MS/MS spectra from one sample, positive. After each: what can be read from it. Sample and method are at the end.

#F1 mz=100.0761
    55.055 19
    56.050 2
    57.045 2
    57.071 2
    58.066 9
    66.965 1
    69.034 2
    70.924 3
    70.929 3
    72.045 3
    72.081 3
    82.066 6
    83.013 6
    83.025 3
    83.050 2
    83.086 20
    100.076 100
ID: The ion is C5H10NO+. Eluted at 9.1 min.
Peaks:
- 55.055 C4H7+ (CH3NO lost)
- 56.050 C3H6N+ (C2H4O lost)
- 57.071 C4H9+ (HNCO lost)
- 58.066 C3H8N+ (C2H2O lost)
- 69.034 C4H5O+ (CH5N lost)
- 72.045 C3H6NO+ (C2H4 lost)
- 72.081 C4H10N+ (CO lost)
- 82.066 C5H8N+ (H2O lost)
- 83.050 C5H7O+ (NH3 lost)
- 100.076 precursor

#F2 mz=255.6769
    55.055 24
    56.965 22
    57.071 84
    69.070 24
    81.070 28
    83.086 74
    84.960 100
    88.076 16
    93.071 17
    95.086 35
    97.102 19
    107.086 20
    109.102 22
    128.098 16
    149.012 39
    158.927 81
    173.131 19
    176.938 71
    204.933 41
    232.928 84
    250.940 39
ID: Small ions: 55.055 C4H7+. No confident formula. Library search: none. Eluted at 7.8 min.

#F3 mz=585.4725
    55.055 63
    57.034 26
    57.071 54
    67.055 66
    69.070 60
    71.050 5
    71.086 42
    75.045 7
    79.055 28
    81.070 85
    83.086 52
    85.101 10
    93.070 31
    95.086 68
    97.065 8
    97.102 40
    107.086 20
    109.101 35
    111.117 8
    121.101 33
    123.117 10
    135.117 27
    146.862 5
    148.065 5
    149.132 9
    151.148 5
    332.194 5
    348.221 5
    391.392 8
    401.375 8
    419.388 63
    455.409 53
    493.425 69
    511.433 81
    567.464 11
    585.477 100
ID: Tentative composition C34H65O7+. Eluted at 9.0 min.
Peaks:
- 55.055 C4H7+
- 57.034 C3H5O+
- 57.071 C4H9+
- 67.055 C5H7+
- 69.070 C5H9+
- 71.050 C4H7O+
- 71.086 C5H11+
- 75.045 C3H7O2+
- 79.055 C6H7+
- 81.070 C6H9+
- 83.086 C6H11+
- 85.101 C6H13+
- 93.070 C7H9+
- 95.086 C7H11+
- 97.065 C6H9O+
- 97.102 C7H13+
- 107.086 C8H11+
- 109.101 C8H13+
- 111.117 C8H15+
- 121.101 C9H13+
- 123.117 C9H15+
- 135.117 C10H15+
- 149.132 C11H17+
- 151.148 C11H19+
- 391.392 C27H51O+
- 419.388 C28H51O2+
- 455.409 C28H55O4+
- 493.425 C31H57O4+ (C3H8O3 lost)
- 511.433 C31H59O5+ (C3H6O2 lost)
- 567.464 C34H63O6+ (H2O lost)
- 585.477 precursor

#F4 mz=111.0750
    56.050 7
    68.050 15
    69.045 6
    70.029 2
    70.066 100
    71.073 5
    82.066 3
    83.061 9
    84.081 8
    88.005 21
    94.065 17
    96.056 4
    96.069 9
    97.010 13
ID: No confident formula. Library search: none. Eluted at 11.2 min.

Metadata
Acquired on: Q Exactive Plus
Sample metadata: state: PA; material: backyard soil; setting: city: Hummelstown; method: C18 reverse phase, positive mode, Q Exactive Plus; extract: methanol/dichloromethane/ethyl acetate/acetonitrile 1:1:1:1
Data set: Universtiy of Oklahoma USA soils 2019
